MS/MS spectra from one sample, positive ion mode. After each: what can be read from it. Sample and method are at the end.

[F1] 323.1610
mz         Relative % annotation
55.054     7          C4H7+
67.054     6          C5H7+
69.070     7          C5H9+
70.065     5          C4H8N+
79.054     7          C6H7+
81.070     6          C6H9+
84.081     16         C5H10N+
85.084     4
86.097     12         C5H12N+
91.055     4          C7H7+
93.070     6          C7H9+
95.086     3
96.044     16         C5H6NO+
96.081     9          C6H10N+
105.070    6          C8H9+
107.086    3
109.065    3
124.076    72         C7H10NO+ (loss of C9H13NO4)
130.086    5          C6H12NO2+ (loss of C10H11NO3)
130.122    3
136.076    63         C8H10NO+ (loss of C8H13NO4)
138.091    8          C8H12NO+ (loss of C8H11NO4)
144.081    5          C10H10N+ (loss of C6H13NO5)
146.060    6          C9H8NO+ (loss of C7H15NO4)
163.123    4
164.071    100        C9H10NO2+ (loss of C7H13NO3)
166.086    12         C9H12NO2+ (loss of C7H11NO3)
182.081    84         C9H12NO3+ (loss of C7H11NO2)
260.106    4
277.191    3
323.164    5
Best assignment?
Tentative composition C16H23N2O5+. This ion alone may not settle the call. tR 247 s.

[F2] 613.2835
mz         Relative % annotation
70.065     31         C4H8N+
72.081     6          C4H10N+
81.070     10         C6H9+
84.081     19         C5H10N+
86.096     17         C5H12N+
91.054     9          C7H7+
93.070     9          C7H9+
95.086     8          C7H11+
105.070    11         C8H9+
107.086    12         C8H11+
108.011    6          C2H6NO2S+
116.071    6          C5H10NO2+
119.086    8          C9H11+
126.022    62         C2H8NO3S+
131.086    6          C10H11+
133.101    9          C10H13+
145.101    6          C11H13+
157.101    10         C12H13+
159.117    10         C12H15+
171.118    9          C13H15+
173.132    6          C13H17+
185.133    8          C14H17+
199.148    11         C15H19+
208.064    14         C7H14NO4S+
209.133    18
213.164    10         C16H21+
225.163    6          C17H21+
227.143    10         C16H19O+
227.179    9          C17H23+
319.242    22
337.252    34
462.203    5
462.268    100
480.277    51
498.288    30         C23H48NO6S2+ (loss of C3HNO4)
516.299    13         C26H46NO7S+ (loss of H3NO3S)
Best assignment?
[M+NH4]+ of C26H45NO10S2; a weak lead is 3-Sulfocholyltaurine, CC(CCC(=O)NCCS(=O)(=O)O)C1CCC2C3C(O)CC4CC(OS(=O)(=O)O)CCC4(C)C3CC(O)C12C or something close to it. Likely class: Steroids and steroid derivatives. tR 247 s.
Possible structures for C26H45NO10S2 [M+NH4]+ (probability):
  3-Sulfocholyltaurine, CC(CCC(=O)NCCS(=O)(=O)O)C1CCC2C3C(O)CC4CC(OS(=O)(=O)O)CCC4(C)C3CC(O)C12C (0.26)
  CC(CCC(=O)NCCS(=O)(=O)O)C1CCC2C3C(OS(=O)(=O)O)CC4CC(O)CCC4(C)C3CC(O)C12C (0.16)
  something else (0.58)

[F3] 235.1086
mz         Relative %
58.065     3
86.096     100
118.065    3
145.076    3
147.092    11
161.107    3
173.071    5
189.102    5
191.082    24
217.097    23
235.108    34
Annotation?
Tentative composition C12H15N2O3+. This spectrum alone may not be enough to confirm it. tR 248 s.

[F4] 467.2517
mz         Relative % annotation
51.917     5
56.050     5          C3H6N+
70.065     19         C4H8N+
82.065     6          C5H8N+
84.081     83         C5H10N+
86.096     16         C5H12N+
96.068     5
110.071    6          C5H8N3+
116.070    8          C5H10NO2+
120.081    10         C8H10N+
122.096    6          C8H12N+
126.092    6          C7H12NO+
128.071    14         C6H10NO2+
128.108    5          C7H14NO+
130.087    13         C6H12NO2+
133.061    4          C4H9N2O3+
134.097    5          C9H12N+
137.108    18         C8H13N2+
149.107    15         C9H13N2+
151.124    7          C9H15N2+
191.119    9          C11H15N2O+
193.134    7          C11H17N2O+
209.091    5          C10H13N2O3+
233.165    7          C14H21N2O+
254.151    6          C12H20N3O3+
276.205    6
278.187    6          C15H24N3O2+ (loss of C7H11NO5)
302.186    7          C17H24N3O2+ (loss of C5H11NO5)
320.197    33         C17H26N3O3+ (loss of C5H9NO4)
362.207    13         C19H28N3O4+ (loss of C3H7NO3)
383.230    6          C18H31N4O5+ (loss of C4H4O2)
407.228    13         C20H31N4O5+ (loss of C2H4O2)
424.192    4
425.238    48         C20H33N4O6+ (loss of C2H2O)
449.241    8          C22H33N4O6+ (loss of H2O)
467.249    100        precursor
What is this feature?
Tentative composition C22H35N4O7+. This scan alone may not settle the call. tR 249 s.

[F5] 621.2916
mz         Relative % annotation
70.065     41         C4H8N+
72.081     8          C4H10N+
83.963     5
84.044     10         C4H6NO+
84.081     24         C5H10N+
86.096     26         C5H12N+
97.029     5          C5H5O2+
101.071    5          C4H9N2O+
110.071    7          C5H8N3+
116.035    5          C4H6NO3+
116.071    13         C5H10NO2+
120.081    19         C8H10N+
155.834    6
239.120    5
251.118    14         C16H15N2O+
253.097    12         C15H13N2O2+
263.139    13         C14H19N2O3+
267.114    10         C16H15N2O2+
281.128    18         C17H17N2O2+
295.144    14         C18H19N2O2+
311.140    10         C18H19N2O3+
326.126    12
335.675    5
341.149    100        C19H21N2O4+
449.195    13
450.204    7
480.212    22         C26H30N3O6+ (loss of C7H11NO2)
481.220    15         C28H33O7+ (loss of C5H8N4O)
589.265    51         C32H37N4O7+ (loss of CH4O)
Identity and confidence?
Tentative composition C33H41N4O8+. This ion alone may not settle the call. tR 249 s.

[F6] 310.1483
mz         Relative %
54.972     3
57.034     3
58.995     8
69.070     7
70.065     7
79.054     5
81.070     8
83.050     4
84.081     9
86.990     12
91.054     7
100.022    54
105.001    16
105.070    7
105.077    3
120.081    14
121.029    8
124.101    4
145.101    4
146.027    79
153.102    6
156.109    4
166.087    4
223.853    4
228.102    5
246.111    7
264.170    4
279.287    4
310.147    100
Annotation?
Formula candidates: C16H24NO3S+ (90% of fragment height). The first would be C16H23NO3S as [M+H]+. If C16H24NO3S+: assigned ions: 246.111 C14H16NO3+, 228.102 C14H14NO2+, 166.087 C9H12NO2+, 146.027 C5H8NO2S+, 145.101 C11H13+, 121.029 C7H5O2+, 120.081 C8H10N+, 105.070 C8H9+, 105.001 C3H5O2S+, 100.022 C4H6NS+, 91.054 C7H7+, 86.990 C3H3OS+, 84.081 C5H10N+, 83.050 C5H7O+, 81.070 C6H9+, 79.054 C6H7+, 70.065 C4H8N+, 69.070 C5H9+, 58.995 C2H3S+. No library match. tR 250 s.

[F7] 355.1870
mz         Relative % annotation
67.054     6          C5H7+
68.050     11         C4H6N+
69.070     5          C5H9+
70.065     18         C4H8N+
81.070     6          C6H9+
82.065     5          C5H8N+
84.081     44         C5H10N+
86.096     12         C5H12N+
95.049     5          C6H7O+
98.060     5          C5H8NO+
107.086    5          C8H11+
109.029    5          C6H5O2+
109.101    5          C8H13+
111.044    8          C6H7O2+
114.055    6          C5H8NO2+
116.071    6          C5H10NO2+
120.081    5          C8H10N+
122.097    23         C8H12N+
126.055    6          C6H8NO2+
130.086    6          C6H12NO2+
132.081    5          C9H10N+
136.076    9          C8H10NO+
141.070    12         C11H9+
150.092    27         C9H12NO+
153.001    7
160.076    8          C10H10NO+ (loss of C7H17NO5)
178.087    100        C10H12NO2+ (loss of C7H15NO4)
184.113    20         C13H14N+ (loss of C4H13NO6)
194.118    10         C11H16NO2+ (loss of C6H11NO4)
196.097    12         C10H14NO3+ (loss of C7H13NO3)
206.082    73         C11H12NO3+ (loss of C6H15NO3)
224.092    67         C11H14NO4+ (loss of C6H13NO2)
249.179    5
261.022    26
273.090    7
337.176    86         C17H25N2O5+ (loss of H2O)
What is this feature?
Ion C17H27N2O6+, likely [M+H]+ of C17H26N2O6; structure open. Likely class: Carboxylic acids and derivatives. tR 250 s.

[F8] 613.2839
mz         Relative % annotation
55.055     8          C4H7+
70.065     36         C4H8N+
72.081     7          C4H10N+
81.070     8          C6H9+
84.044     10         C4H6NO+
84.081     20         C5H10N+
86.097     19         C5H12N+
89.071     8          C3H9N2O+
95.086     7          C7H11+
105.070    10         C8H9+
107.086    11         C8H11+
119.086    11         C9H11+
126.022    67         C2H8NO3S+
131.086    8          C10H11+
133.101    11         C10H13+
145.102    11         C11H13+
157.102    11         C12H13+
159.118    14         C12H15+
169.101    7          C13H13+
169.133    7          C9H17N2O+
171.117    11         C13H15+
183.117    7          C14H15+
185.133    10         C14H17+
199.149    14         C15H19+
208.064    10         C7H14NO4S+
209.133    25
211.148    6          C16H19+
213.164    12         C16H21+
227.143    20         C16H19O+
227.180    9          C17H23+
319.243    16
337.252    34
462.268    100
480.279    47
498.288    41
516.300    15         C26H46NO7S+ (loss of H3NO3S)
What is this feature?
[M+NH4]+ of C26H45NO10S2; a weak lead is 3-Sulfocholyltaurine, CC(CCC(=O)NCCS(=O)(=O)O)C1CCC2C3C(O)CC4CC(OS(=O)(=O)O)CCC4(C)C3CC(O)C12C or something close to it. Likely class: Steroids and steroid derivatives. tR 251 s.
Possible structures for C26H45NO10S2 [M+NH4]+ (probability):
  3-Sulfocholyltaurine, CC(CCC(=O)NCCS(=O)(=O)O)C1CCC2C3C(O)CC4CC(OS(=O)(=O)O)CCC4(C)C3CC(O)C12C (0.26)
  CC(CCC(=O)NCCS(=O)(=O)O)C1CCC2C3C(OS(=O)(=O)O)CC4CC(O)CCC4(C)C3CC(O)C12C (0.16)
  something else (0.58)

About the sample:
Organism or sample type: Mus musculus
Instrument: Q Exactive
Method: Q Exactive
Material: feces
Strain: C57BL/6J
Dataset: Hyperglycemic Gut Antibiotic Resilience
Tags: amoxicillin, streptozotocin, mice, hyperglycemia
